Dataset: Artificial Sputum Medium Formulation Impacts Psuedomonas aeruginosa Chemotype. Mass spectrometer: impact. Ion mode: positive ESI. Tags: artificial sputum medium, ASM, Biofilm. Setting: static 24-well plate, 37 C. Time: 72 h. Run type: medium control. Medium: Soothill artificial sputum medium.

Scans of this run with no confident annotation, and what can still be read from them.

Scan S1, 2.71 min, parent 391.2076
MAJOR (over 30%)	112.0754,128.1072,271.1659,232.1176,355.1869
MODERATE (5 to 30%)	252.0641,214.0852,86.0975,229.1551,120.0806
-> Ion C17H31N2O8+, likely [M+H]+ of C17H30N2O8; structure open. Class: Carboxylic acids and derivatives. A better scan would help confirm this.

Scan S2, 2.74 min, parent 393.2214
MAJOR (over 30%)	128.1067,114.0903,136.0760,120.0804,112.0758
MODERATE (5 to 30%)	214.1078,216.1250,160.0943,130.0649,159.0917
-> Best ion formula, uncertain: C17H33N2O8+. A better scan would help confirm this.

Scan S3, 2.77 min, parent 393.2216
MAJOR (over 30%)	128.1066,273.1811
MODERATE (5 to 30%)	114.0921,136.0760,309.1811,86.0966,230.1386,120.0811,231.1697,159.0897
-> Ion C17H33N2O8+, likely [M+H]+ of C17H32N2O8; structure open. A better scan would help confirm this.

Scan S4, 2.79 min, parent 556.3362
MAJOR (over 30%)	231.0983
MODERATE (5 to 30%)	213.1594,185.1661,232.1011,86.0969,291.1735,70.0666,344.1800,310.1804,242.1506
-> Ion C26H46N5O8+, likely [M+H]+ of C26H45N5O8; structure open. A better scan would help confirm this.

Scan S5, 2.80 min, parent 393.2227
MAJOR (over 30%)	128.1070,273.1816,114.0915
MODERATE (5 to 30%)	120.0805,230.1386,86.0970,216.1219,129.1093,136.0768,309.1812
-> Best ion formula, uncertain: C17H33N2O8+.

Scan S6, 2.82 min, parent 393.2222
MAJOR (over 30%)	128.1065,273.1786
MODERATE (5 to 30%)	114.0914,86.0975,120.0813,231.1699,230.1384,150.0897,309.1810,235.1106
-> Main product ions: 128.1065 C7H14NO+, 114.0914 C6H12NO+. Best ion formula, uncertain: C17H33N2O8+.

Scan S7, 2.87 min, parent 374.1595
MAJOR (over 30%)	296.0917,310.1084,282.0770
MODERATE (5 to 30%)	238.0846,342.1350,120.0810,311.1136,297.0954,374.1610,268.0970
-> Ion formula C20H24NO6+; adduct and structure open. A better scan would help confirm this.
Structure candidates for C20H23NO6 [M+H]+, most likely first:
12% COCOc1c(OC)ccc2[nH]c(-c3cc(OC)c(OC)c(OC)c3)cc12
8% COCOc1c(OC)ccc2cc(-c3cc(OC)c(OC)c(OC)c3)[nH]c12
6% COC(=O)C1=C(C)N(C)C(C)=C(C(=O)OC)C1c1ccc(C(=O)OC)cc1
74% not listed

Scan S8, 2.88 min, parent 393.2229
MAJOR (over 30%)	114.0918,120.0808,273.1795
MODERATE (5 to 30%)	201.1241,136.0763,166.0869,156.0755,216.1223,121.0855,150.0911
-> Ion C17H33N2O8+, likely [M+H]+ of C17H32N2O8; structure open. A better scan would help confirm this.

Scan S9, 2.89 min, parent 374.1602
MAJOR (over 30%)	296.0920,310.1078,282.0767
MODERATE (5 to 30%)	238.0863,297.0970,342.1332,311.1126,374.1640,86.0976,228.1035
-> Ion formula C20H24NO6+; adduct and structure open. A better scan would help confirm this.
Structure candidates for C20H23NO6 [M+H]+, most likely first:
12% COCOc1c(OC)ccc2[nH]c(-c3cc(OC)c(OC)c(OC)c3)cc12
8% COCOc1c(OC)ccc2cc(-c3cc(OC)c(OC)c(OC)c3)[nH]c12
6% COC(=O)C1=C(C)N(C)C(C)=C(C(=O)OC)C1c1ccc(C(=O)OC)cc1
74% not listed

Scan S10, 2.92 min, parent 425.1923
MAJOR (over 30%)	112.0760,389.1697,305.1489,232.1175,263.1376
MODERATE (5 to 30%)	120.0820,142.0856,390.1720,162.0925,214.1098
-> Ion C20H29N2O8+, likely [M+H]+ of C20H28N2O8; structure open.
Structure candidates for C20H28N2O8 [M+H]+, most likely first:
9% O=C(O)C(Cc1ccccc1)NC(=O)C1CCCN1CC1(O)OC(CO)C(O)C1O (in silico)
6% O=C(O)C(Cc1ccccc1)NC(=O)C1CCCN1CC(=O)C(O)C(O)C(O)CO (in silico)
85% not listed

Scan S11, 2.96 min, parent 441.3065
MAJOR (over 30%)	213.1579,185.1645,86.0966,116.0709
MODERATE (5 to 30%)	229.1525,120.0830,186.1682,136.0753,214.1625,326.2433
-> Ion C22H41N4O5+, likely [M+H]+ of C22H40N4O5; structure open. A better scan would help confirm this.

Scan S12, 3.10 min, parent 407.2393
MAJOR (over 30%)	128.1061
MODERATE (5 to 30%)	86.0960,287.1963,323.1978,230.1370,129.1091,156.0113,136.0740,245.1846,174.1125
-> Ion C18H35N2O8+, likely [M+H]+ of C18H34N2O8; structure open. A better scan would help confirm this.

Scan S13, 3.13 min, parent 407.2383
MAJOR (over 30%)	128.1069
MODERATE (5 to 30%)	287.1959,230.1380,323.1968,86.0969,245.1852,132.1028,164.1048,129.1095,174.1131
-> Ion C18H35N2O8+, likely [M+H]+ of C18H34N2O8; structure open.

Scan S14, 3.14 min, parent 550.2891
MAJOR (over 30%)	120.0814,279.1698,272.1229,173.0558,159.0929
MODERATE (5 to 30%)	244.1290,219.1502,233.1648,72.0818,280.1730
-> Best ion formula, uncertain: C26H40N5O8+. A better scan would help confirm this.

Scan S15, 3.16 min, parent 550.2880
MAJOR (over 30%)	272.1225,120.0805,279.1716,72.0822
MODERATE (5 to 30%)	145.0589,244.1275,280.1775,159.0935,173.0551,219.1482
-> Peaks explained: 279.1716 C15H23N2O3+, 173.0551 C6H9N2O4+, 120.0805 C8H10N+. Best ion formula, uncertain: C26H40N5O8+.

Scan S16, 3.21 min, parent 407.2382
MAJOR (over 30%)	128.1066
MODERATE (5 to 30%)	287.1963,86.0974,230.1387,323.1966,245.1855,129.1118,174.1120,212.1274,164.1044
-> Ion C18H35N2O8+, likely [M+H]+ of C18H34N2O8; structure open. A better scan would help confirm this.

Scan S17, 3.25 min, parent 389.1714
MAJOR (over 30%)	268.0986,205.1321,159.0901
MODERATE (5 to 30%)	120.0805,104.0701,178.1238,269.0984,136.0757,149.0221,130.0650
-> Low-mass fragments fit 130.0650 C9H8N+, 120.0805 C8H10N+, 104.0701 C4H10NO2+.

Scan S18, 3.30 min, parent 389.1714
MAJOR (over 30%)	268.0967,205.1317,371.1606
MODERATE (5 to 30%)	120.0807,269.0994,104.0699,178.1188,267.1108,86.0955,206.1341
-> Assigned ions: 371.1606 C20H23N2O5+, 268.0967 C16H14NO3+, 120.0807 C8H10N+, 104.0699 C4H10NO2+, 86.0955 C5H12N+. [M+H]+ of C20H24N2O6; best candidate, uncertain: O=C(NC(CO)(CO)CO)c1cc2cc3c4c(c2oc1=O)CCCN4CCC3.
Structure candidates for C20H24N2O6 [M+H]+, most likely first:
58% O=C(NC(CO)(CO)CO)c1cc2cc3c4c(c2oc1=O)CCCN4CCC3
42% not listed

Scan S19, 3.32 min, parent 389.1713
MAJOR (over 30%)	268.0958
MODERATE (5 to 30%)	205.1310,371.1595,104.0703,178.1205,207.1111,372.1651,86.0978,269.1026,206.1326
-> [M+H]+ of C20H24N2O6; best candidate, uncertain: O=C(NC(CO)(CO)CO)c1cc2cc3c4c(c2oc1=O)CCCN4CCC3.
Structure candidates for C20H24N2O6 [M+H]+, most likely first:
58% O=C(NC(CO)(CO)CO)c1cc2cc3c4c(c2oc1=O)CCCN4CCC3
42% not listed

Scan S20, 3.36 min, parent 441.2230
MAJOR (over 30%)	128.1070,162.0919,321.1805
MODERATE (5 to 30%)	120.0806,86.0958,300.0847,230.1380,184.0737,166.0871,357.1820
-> Fragments: 321.1805 C17H25N2O4+, 162.0919 C10H12NO+, 128.1070 C7H14NO+, 120.0806 C8H10N+. Best ion formula, uncertain: C21H33N2O8+.

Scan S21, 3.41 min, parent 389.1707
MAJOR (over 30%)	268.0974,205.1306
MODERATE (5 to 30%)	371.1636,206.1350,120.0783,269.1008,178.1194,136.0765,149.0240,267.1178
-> Fragments: 268.0974 C16H14NO3+, 149.0240 C8H5O3+, 136.0765 C8H10NO+. [M+H]+ of C20H24N2O6; best candidate, uncertain: O=C(NC(CO)(CO)CO)c1cc2cc3c4c(c2oc1=O)CCCN4CCC3.
Structure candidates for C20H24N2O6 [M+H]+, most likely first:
58% O=C(NC(CO)(CO)CO)c1cc2cc3c4c(c2oc1=O)CCCN4CCC3
42% not listed

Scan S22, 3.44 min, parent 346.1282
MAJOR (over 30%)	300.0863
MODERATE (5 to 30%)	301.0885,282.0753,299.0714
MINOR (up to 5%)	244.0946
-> Ion C18H20NO6+, likely [M+H]+ of C18H19NO6; structure open.

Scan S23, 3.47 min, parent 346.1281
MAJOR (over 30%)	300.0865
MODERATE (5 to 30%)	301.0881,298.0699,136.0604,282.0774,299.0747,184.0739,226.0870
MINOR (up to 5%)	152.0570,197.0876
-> Ion C18H20NO6+, likely [M+H]+ of C18H19NO6; structure open.

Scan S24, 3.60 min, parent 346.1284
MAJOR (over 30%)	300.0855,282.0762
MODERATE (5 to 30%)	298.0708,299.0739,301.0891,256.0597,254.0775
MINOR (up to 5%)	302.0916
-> Ion C18H20NO6+, likely [M+H]+ of C18H19NO6; structure open.

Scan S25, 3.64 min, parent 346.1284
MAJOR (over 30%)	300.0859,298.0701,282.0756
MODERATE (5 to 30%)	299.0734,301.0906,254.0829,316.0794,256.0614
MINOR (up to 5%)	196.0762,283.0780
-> Fragments: 300.0859 C16H14NO5+, 298.0701 C16H12NO5+. Ion C18H20NO6+, likely [M+H]+ of C18H19NO6; structure open.

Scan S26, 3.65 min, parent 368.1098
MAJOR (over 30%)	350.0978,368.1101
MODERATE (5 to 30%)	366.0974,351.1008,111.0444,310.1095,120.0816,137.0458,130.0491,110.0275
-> Best ion formula, uncertain: C18H19NNaO6+. This ion alone may not settle the call.

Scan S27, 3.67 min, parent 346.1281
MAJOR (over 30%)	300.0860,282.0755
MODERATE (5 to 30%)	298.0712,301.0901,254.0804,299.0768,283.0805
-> Ion C18H20NO6+, likely [M+H]+ of C18H19NO6; structure open.

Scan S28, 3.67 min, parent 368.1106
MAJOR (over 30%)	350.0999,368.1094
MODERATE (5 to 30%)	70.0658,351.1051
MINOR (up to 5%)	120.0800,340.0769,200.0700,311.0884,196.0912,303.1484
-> Main product ions: 350.0999 C18H17NNaO5+, 120.0800 C8H10N+, 70.0658 C4H8N+. Best ion formula, uncertain: C18H19NNaO6+.

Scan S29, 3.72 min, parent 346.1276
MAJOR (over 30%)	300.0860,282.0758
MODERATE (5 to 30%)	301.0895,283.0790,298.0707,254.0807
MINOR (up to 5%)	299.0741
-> Main product ions: 300.0860 C16H14NO5+, 282.0758 C16H12NO4+. Ion C18H20NO6+, likely [M+H]+ of C18H19NO6; structure open.

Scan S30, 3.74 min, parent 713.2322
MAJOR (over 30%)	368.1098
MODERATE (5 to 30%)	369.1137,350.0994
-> Fragments: 368.1098 C18H19NNaO6+, 350.0994 C18H17NNaO5+. Best ion formula, uncertain: C36H38N2NaO12+.

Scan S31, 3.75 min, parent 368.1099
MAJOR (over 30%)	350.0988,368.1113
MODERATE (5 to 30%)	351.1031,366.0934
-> Best ion formula, uncertain: C18H19NNaO6+.

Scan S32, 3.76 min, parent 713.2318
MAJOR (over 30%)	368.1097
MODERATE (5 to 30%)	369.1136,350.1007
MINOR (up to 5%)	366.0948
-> Best ion formula, uncertain: C36H38N2NaO12+.

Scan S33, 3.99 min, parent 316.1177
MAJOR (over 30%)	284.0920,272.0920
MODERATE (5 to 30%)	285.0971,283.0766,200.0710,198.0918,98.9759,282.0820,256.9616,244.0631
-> Fragment formulas: 284.0920 C16H14NO4+, 272.0920 C15H14NO4+, 200.0710 C12H10NO2+, 198.0918 C13H12NO+. Ion C17H18NO5+, likely [M+H]+ of C17H17NO5; structure open.
Structure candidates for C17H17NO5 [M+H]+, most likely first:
10% CCN1C(=O)C(=Cc2ccc3c(c2)OCO3)C(C(=O)OC)=C1C
90% not listed

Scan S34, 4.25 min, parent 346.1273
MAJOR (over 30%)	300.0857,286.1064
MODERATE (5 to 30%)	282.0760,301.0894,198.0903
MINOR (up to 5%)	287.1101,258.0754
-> Ion C18H20NO6+, likely [M+H]+ of C18H19NO6; structure open.
